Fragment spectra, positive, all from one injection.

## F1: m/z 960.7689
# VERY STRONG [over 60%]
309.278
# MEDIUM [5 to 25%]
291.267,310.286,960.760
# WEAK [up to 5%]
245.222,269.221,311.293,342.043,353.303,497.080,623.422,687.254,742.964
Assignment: Likely CCCCCCCCC=CCCCCCCCC(=O)OCCOCCOCCOCCOCCOCCOCCOCCOCCOC(=O)CCCCCCCC=CCCCCCCCC or a close isomer (C54H102O12, [M+NH4]+). (p = 0.71). Eluted at 10.0 min.
Peak assignments: 960.760: C54H106NO12+ (precursor); 309.278: C20H37O2+; 291.267: C20H35O+

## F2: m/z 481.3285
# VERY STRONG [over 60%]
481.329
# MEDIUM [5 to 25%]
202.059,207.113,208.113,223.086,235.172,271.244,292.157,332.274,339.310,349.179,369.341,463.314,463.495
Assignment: Tentative composition C29H46NaO4+. Another ion of the same compound would help confirm this. Eluted at 8.4 min.

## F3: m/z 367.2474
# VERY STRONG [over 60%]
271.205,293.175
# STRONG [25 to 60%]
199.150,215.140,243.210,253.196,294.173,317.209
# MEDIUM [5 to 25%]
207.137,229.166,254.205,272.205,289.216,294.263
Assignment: Ion formula C21H35O5+; adduct and structure open. Eluted at 6.1 min.

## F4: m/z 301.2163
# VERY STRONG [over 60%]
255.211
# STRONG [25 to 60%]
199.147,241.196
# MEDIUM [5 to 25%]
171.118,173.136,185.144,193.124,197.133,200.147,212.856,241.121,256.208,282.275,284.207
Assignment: Ion formula C20H29O2+; adduct and structure open. Eluted at 6.5 min.

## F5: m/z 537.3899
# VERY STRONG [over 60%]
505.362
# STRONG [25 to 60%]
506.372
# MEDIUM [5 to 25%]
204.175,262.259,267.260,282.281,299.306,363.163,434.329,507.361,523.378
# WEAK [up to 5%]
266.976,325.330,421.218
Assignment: Mass differences fit CH4O to 505.362. Formula candidates: C30H53N2O6+, score 0.12. Eluted at 10.2 min.

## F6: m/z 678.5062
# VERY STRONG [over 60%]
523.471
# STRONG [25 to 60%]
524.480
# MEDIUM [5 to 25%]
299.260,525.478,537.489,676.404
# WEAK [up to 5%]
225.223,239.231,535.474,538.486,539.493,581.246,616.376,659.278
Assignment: Ion formula C36H73NO8P+; adduct and structure open. Class: Glycerophospholipids. A better scan would help confirm this. (p = 0.94). Eluted at 8.3 min.
Peak assignments: 537.489: C34H65O4+; 523.471: C33H63O4+

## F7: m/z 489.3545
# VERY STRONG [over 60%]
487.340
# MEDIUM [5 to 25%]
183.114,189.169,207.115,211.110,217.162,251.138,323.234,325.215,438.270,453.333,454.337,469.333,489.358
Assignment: Tentative composition C30H49O5+. A better scan would help confirm this. Eluted at 4.7 min.

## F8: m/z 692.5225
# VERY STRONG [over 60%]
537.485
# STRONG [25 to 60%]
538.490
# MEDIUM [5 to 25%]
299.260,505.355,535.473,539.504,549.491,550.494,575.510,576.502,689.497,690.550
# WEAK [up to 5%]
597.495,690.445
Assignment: Ion C37H75NO8P+, likely [M+NH4]+ of C37H71O8P; structure open. Class: Glycerophospholipids. (p = 0.80). Eluted at 9.1 min.
Peak assignments: 539.504: C34H67O4+; 537.485: C34H65O4+; 535.473: C34H63O4+

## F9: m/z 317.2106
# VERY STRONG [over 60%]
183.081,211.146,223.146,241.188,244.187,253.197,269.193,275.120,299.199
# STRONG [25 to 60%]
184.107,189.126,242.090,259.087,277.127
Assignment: Ion formula C20H29O3+; adduct and structure open. Eluted at 4.1 min.

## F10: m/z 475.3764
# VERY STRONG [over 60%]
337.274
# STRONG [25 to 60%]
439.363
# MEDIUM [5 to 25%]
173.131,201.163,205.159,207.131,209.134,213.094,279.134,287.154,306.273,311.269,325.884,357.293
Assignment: Tentative composition C30H51O4+. Some main peaks are unassigned, so the spectrum may be mixed. Eluted at 6.3 min.

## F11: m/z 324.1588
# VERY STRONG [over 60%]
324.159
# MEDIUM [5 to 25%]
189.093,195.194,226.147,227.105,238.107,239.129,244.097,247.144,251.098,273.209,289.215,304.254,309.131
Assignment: Tentative composition C20H22NO3+. A better scan would help confirm this. Eluted at 4.2 min.

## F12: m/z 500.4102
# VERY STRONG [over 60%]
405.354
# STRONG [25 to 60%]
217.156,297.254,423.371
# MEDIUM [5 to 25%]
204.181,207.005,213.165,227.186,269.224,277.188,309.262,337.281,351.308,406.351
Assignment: Tentative composition C32H54NO3+. Some main peaks are unassigned, so the spectrum may be mixed. Eluted at 10.4 min.

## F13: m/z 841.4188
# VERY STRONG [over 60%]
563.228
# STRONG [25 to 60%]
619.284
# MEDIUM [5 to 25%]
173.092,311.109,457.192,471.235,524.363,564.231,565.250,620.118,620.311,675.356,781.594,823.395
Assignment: [M+H]+ of C49H60O12; best candidate, uncertain: CC(C)(C)c1cc(CCC(=O)OCC(COC(=O)CCc2ccc(O)cc2)(COC(=O)CCc2ccc(O)cc2)COC(=O)CCc2ccc(O)cc2)cc(C(C)(C)C)c1O. A better scan would help confirm this. (p = 0.58). Eluted at 10.8 min.
Chance of each structure for C49H60O12 [M+H]+: CC(C)(C)c1cc(CCC(=O)OCC(COC(=O)CCc2ccc(O)cc2)(COC(=O)CCc2ccc(O)cc2)COC(=O)CCc2ccc(O)cc2)cc(C(C)(C)C)c1O: 58%; not listed: 42%
Peak assignments: 620.311: C40H44O6+•; 563.228: C32H35O9+; 471.235: C27H35O7+

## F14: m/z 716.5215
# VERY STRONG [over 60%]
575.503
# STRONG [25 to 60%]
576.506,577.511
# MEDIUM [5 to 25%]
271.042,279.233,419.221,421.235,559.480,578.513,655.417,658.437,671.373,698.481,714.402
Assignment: Ion formula C39H75NO8P+; adduct and structure open. Eluted at 8.8 min.

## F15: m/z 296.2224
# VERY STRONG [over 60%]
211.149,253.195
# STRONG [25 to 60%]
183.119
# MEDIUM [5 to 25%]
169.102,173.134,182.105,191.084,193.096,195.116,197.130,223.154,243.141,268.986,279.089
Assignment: Tentative composition C17H30NO3+. Some main peaks are unassigned, so the spectrum may be mixed. Eluted at 6.2 min.

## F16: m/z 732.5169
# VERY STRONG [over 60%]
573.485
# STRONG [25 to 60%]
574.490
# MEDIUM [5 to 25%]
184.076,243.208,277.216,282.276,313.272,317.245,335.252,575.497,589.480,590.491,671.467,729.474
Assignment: Tentative composition C39H75NO9P+. (p = 0.61). Eluted at 9.1 min.
Peak assignments: 671.467: C37H68O8P+ (loss of C2H7NO); 590.491: C33H69NO5P+; 589.480: C37H65O5+; 573.485: C37H65O4+; 277.216: C18H29O2+; 184.076: C12H10NO+

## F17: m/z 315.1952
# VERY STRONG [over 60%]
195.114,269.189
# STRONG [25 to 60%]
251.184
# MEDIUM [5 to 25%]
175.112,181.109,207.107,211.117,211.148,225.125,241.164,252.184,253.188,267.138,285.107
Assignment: Ion C20H27O3+, likely [M+H]+ of C20H26O3; structure open. Some main peaks are unassigned, so the spectrum may be mixed. Eluted at 4.3 min.

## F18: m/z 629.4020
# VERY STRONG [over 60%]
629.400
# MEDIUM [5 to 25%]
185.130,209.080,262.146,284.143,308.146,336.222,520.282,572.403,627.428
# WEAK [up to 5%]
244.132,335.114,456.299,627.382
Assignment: Tentative composition C35H58NaO8+. Another ion of the same compound would help confirm this. Eluted at 9.0 min.

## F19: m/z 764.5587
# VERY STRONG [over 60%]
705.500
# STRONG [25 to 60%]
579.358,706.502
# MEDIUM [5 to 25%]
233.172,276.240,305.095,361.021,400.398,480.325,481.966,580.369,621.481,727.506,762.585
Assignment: Tentative composition C44H79NO7P+. Some main peaks are unassigned, so the spectrum may be mixed. Eluted at 11.1 min.

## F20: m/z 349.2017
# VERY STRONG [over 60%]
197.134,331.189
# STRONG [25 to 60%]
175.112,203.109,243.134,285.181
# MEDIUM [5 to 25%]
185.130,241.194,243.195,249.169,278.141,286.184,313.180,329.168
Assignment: Tentative composition C20H29O5+. Some main peaks are unassigned, so the spectrum may be mixed. Eluted at 4.9 min.

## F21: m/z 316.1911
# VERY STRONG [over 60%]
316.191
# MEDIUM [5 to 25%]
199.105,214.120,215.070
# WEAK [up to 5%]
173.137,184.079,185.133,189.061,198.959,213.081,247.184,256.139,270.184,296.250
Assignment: Tentative composition C19H26NO3+. Eluted at 4.6 min.

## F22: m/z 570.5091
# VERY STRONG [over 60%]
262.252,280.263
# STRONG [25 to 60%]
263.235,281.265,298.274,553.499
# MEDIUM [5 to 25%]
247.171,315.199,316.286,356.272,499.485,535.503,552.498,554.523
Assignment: A weak lead: Cer 34:1;O4, C34H67NO5, [M+H]+. Eluted at 9.9 min.

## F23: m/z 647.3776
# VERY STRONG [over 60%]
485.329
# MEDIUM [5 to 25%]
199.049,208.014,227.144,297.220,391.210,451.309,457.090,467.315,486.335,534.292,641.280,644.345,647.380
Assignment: Tentative composition C34H56NaO10+. A better scan would help confirm this. Eluted at 4.8 min.

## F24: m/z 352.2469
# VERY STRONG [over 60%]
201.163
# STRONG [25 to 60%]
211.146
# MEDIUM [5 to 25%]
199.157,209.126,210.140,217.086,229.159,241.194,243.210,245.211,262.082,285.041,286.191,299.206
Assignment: Tentative composition C20H34NO4+. Some main peaks are unassigned, so the spectrum may be mixed. Eluted at 5.7 min.

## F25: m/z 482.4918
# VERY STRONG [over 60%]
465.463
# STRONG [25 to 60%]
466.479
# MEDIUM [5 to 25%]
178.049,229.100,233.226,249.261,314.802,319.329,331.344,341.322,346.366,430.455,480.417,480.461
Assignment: Ion formula C31H64NO2+; adduct and structure open. A better scan would help confirm this. Eluted at 11.2 min.

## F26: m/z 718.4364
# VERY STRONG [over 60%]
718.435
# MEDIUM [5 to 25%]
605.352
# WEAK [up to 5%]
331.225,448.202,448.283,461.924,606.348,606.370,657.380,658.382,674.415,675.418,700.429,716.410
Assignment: Tentative composition C37H60N5O9+. A better scan would help confirm this. (p = 0.69). Eluted at 7.3 min.
Chance of each structure for C37H59N5O9 [M+H]+: CCCCCCCC1CC(O)=NC(CC(C)C)C(O)=NC(CO)C(O)=NC(C(C)O)C(O)=NC(Cc2ccccc2)C(O)=NC(C(C)C)C(=O)O1: 24%; not listed: 76%
Peak assignments: 718.435: C37H60N5O9+ (precursor); 700.429: C37H58N5O8+ (loss of H2O); 674.415: C35H56N5O8+ (loss of C2H4O); 658.382: C34H52N5O8+ (loss of C3H8O); 606.348: C30H48N5O8+; 605.352: C31H49N4O8+; 448.202: C17H30N5O9+; 331.225: C19H29N3O2+•

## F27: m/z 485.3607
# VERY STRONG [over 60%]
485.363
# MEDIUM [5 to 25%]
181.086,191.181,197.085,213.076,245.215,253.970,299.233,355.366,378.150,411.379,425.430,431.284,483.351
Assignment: Tentative composition C29H50NaO4+. Another ion of the same compound would help confirm this. Eluted at 9.5 min.

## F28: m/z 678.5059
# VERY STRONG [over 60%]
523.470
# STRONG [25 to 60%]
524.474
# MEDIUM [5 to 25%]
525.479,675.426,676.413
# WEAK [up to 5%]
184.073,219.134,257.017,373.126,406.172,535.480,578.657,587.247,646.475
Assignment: Tentative composition C36H73NO8P+. A better scan would help confirm this. (p = 0.89). Eluted at 7.8 min.
Peak assignments: 523.470: C33H63O4+

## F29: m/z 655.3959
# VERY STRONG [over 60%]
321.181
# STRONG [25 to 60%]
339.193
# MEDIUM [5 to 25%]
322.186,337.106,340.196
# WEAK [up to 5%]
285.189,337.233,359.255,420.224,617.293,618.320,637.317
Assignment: Tentative composition C40H56NaO6+. (p = 0.75). Eluted at 6.2 min.
Peak assignments: 339.193: C20H28NaO3+; 337.106: C20H17O5+; 321.181: C20H26NaO2+

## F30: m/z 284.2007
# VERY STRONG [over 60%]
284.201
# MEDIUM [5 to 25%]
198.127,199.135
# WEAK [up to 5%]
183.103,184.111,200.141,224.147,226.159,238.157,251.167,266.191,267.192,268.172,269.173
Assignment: Mass differences fit H2O to 266.191. Formula candidates: C19H26NO+, score 0.93. Top candidate: [M+H]+ of C19H25NO. Under C19H26NO+: fragments: 266.191 C19H24N+, 226.159 C16H20N+, 198.127 C14H16N+. Eluted at 4.4 min.

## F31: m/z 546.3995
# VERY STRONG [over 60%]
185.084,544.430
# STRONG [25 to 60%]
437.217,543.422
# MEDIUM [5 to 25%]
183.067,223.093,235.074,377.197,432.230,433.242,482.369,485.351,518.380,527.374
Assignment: Tentative composition C29H56NO8+. Eluted at 9.0 min.

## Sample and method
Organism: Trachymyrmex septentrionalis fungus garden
Acquired on: maXis
Sample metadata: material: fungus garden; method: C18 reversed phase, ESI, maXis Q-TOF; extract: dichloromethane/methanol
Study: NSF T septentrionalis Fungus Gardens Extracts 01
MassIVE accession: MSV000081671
